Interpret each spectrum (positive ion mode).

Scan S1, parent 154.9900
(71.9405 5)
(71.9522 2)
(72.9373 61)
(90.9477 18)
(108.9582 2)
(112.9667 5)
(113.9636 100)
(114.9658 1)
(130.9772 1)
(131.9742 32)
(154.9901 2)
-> Likely inorganic or metal-containing ion. Confidence 0.80. Retention time: 7.9 min.

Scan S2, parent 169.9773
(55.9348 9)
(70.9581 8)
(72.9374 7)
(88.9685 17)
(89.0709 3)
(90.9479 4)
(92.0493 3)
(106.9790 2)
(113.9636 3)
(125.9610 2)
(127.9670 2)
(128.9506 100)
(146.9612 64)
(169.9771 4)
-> Likely inorganic or metal-containing ion. Confidence 0.80. Retention time: 7.9 min.

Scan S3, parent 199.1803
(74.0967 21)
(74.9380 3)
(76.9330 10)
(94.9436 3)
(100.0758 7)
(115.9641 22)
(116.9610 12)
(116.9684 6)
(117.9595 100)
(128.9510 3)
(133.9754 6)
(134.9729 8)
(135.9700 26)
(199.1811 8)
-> C11H23N2O+; most likely C11H22N2O as [M+H]+. No structure assigned. Much of the strong signal is not assigned to this ion. Retention time: 7.9 min.

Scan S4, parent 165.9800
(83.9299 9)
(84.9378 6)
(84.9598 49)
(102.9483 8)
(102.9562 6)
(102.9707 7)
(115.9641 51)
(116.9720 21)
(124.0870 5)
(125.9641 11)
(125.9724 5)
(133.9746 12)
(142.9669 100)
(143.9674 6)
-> Likely inorganic or metal-containing ion. Confidence 0.80. Retention time: 7.7 min.

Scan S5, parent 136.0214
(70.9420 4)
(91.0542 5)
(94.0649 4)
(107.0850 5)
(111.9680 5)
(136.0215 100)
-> Ion formula probably C7H6NS+. Retention time: 7.9 min.

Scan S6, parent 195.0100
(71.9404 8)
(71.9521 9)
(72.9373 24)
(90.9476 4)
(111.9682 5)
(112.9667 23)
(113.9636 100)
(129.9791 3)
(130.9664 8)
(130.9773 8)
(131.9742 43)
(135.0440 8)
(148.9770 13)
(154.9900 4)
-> Likely inorganic or metal-containing ion. Confidence 0.80. Retention time: 7.8 min.

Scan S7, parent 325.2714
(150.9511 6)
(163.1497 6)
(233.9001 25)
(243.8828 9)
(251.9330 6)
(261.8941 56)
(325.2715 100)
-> Ion formula C18H38NaO3+; adduct and structure open. Another ion of the same compound would help confirm this. Retention time: 7.8 min.

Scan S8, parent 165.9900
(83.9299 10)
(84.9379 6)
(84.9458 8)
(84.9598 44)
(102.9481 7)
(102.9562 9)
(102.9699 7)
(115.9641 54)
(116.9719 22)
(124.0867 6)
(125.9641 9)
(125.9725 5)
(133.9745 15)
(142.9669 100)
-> Likely inorganic or metal-containing ion. Confidence 0.80. Retention time: 7.8 min.

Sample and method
MS platform: Q Exactive
Method: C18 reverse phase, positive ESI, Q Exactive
Run type: blank
Title: ABX 3D Mouse Plates 17-21
Repository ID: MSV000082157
